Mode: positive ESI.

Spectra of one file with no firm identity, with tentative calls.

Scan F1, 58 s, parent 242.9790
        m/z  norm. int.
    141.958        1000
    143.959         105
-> Likely inorganic or metal-containing ion. Estimated probability 0.65.

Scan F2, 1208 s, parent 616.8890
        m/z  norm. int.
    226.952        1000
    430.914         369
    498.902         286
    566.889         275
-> Likely inorganic or metal-containing ion. Estimated probability 0.65.

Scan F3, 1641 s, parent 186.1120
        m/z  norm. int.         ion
    103.131         218
    122.096         769   C8H12N+
    128.107        1000  C7H14NO+
    136.112         286
-> Ion formula probably C9H16NO3+. Estimated probability 0.59.

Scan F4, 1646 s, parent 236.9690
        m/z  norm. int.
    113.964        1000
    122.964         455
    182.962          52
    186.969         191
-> Likely inorganic or metal-containing ion. Estimated probability 0.65.
